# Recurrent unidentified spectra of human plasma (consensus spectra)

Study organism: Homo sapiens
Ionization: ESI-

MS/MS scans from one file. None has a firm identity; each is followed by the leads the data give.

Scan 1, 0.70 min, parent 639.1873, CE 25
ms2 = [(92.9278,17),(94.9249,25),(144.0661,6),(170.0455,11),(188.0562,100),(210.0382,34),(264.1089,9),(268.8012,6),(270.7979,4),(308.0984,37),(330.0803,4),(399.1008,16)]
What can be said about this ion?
Small ions: 144.0661 C6H10NO3-. Formula candidates: C28H35N2O13S- (71% of fragment height). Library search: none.

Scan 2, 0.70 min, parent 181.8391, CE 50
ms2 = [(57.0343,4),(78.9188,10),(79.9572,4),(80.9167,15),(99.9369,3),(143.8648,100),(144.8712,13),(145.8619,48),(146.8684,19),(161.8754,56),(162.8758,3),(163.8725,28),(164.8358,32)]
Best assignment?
Reads as inorganic or metal-containing ion.

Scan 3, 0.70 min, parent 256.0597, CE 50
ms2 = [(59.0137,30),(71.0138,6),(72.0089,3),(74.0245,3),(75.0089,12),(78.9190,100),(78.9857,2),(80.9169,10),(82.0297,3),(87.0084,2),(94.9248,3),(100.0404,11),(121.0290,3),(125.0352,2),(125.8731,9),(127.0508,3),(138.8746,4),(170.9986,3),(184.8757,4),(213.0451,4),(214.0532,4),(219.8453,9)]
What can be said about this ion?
Small ions: 100.0404 C4H6NO2-, 75.0089 C2H3O3-, 71.0138 C3H3O2-, 59.0137 C2H3O2-. Formula: undetermined. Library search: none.

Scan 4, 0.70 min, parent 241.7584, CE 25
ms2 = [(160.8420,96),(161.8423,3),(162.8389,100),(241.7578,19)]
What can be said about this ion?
Reads as inorganic or metal-containing ion.

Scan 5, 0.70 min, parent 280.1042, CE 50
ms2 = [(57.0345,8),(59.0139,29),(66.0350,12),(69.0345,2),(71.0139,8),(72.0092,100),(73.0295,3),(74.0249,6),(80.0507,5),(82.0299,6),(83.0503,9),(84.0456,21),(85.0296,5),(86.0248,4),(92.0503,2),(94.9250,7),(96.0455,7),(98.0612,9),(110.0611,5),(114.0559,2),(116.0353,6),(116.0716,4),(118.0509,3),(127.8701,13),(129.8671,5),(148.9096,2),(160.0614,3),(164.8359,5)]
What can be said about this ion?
C10H18NO8-; most likely C10H19NO8 as [M-H]-. No structure assigned. This scan alone may not settle the call.
Assigned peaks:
116.0716 = C5H10NO2-
116.0353 = C4H6NO3-
110.0611 = C6H8NO-
98.0612 = C5H8NO-
96.0455 = C5H6NO-
85.0296 = C4H5O2-
84.0456 = C4H6NO-
83.0503 = C5H7O-
82.0299 = C4H4NO-
80.0507 = C5H6N-
74.0249 = C2H4NO2-
72.0092 = C2H2NO2-
71.0139 = C3H3O2-
66.0350 = C4H4N-
59.0139 = C2H3O2-
57.0345 = C3H5O-
Chance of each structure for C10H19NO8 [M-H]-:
CC(O)C(NC(C=O)C(O)C(O)C(O)CO)C(=O)O (in silico) (10%)
something else (90%)

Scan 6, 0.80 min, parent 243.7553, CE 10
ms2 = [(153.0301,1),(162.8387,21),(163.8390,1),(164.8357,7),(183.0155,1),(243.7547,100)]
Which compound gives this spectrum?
Reads as inorganic or metal-containing ion.

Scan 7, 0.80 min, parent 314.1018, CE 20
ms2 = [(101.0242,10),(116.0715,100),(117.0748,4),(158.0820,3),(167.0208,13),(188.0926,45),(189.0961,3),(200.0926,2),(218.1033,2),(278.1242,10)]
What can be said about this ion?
C11H21ClNO7-; most likely C11H21NO7 as [M+Cl]-. No structure assigned. This ion alone may not settle the call.
Assigned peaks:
278.1242 = C11H20NO7- loss of HCl
188.0926 = C8H14NO4-
116.0715 = C5H10NO2-
101.0242 = C4H5O3-

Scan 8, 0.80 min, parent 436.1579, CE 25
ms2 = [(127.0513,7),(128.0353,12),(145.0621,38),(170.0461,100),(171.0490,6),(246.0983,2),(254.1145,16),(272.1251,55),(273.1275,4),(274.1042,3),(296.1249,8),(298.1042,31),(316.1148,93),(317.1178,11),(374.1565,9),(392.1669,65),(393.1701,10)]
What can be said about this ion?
Losses from the precursor: CO2 to 392.1669. Formula candidates: C17H30N3O6S2- (96% of fragment height). The first would be C17H31N3O6S2 as [M-H]-. If C17H30N3O6S2-: fragments: 392.1669 C16H30N3O4S2-, 374.1565 C16H28N3O3S2-, 316.1148 C13H22N3O2S2-, 254.1145 C11H16N3O4-, 170.0461 C7H8NO4-, 145.0621 C5H9N2O3-, 128.0353 C5H6NO3-, 127.0513 C5H7N2O2-. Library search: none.

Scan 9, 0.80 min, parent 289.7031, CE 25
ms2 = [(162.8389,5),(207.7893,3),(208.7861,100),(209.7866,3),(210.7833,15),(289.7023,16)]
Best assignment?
Reads as inorganic or metal-containing ion.

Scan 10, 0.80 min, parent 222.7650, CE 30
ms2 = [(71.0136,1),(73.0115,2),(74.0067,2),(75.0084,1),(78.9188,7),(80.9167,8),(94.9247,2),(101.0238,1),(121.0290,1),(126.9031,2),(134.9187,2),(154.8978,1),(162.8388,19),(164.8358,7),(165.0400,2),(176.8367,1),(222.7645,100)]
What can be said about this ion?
Reads as inorganic or metal-containing ion.

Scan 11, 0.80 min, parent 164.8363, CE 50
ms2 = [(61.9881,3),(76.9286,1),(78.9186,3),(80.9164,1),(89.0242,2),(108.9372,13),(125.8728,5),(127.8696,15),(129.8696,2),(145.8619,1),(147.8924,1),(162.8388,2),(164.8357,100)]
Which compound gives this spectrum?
Reads as inorganic or metal-containing ion.

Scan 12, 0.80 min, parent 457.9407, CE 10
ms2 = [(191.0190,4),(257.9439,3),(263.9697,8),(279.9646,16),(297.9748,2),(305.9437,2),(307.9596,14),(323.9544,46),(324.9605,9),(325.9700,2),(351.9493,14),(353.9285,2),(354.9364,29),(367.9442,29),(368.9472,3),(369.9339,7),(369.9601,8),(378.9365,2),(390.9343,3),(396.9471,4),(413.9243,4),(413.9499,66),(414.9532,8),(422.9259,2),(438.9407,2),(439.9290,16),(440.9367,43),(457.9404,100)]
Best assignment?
Best ion formula, uncertain: C16H10Cl3F3NO3S-.
Assigned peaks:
457.9404 = C16H10Cl3F3NO3S- (precursor)
440.9367 = C16H9Cl3F3NO2S-•
439.9290 = C16H8Cl3F3NO2S- loss of H2O
413.9499 = C15H10Cl3F3NOS- loss of CO2
367.9442 = C16H6Cl3FNO2- loss of H4F2OS
354.9364 = C16H4Cl2F3S-
351.9493 = C16H6Cl3FNO-
323.9544 = C15H6Cl3FN-
279.9646 = C9H5ClF2NO3S-
263.9697 = C9H5ClF2NO2S-
191.0190 = C7H8FO3S-

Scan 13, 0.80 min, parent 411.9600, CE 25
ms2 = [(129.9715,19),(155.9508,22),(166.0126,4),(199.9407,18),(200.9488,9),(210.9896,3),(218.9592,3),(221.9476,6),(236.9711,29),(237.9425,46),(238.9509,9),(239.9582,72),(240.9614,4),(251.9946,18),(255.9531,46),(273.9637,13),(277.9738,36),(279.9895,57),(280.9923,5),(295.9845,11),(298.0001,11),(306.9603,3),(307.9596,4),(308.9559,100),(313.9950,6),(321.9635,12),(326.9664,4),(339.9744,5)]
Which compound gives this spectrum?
Reads as inorganic or metal-containing ion.

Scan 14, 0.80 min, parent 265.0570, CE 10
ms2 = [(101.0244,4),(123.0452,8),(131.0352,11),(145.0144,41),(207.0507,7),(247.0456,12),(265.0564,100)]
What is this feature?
Best ion formula, uncertain: C9H13O9-.
Assigned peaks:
265.0564 = C9H13O9- (precursor)
247.0456 = C9H11O8- loss of H2O
207.0507 = C7H11O7- loss of C2H2O2
145.0144 = C5H5O5-
131.0352 = C5H7O4-
123.0452 = C7H7O2-
101.0244 = C4H5O3-

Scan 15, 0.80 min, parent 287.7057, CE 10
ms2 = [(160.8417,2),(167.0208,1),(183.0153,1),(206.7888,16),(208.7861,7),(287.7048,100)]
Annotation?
Reads as inorganic or metal-containing ion.
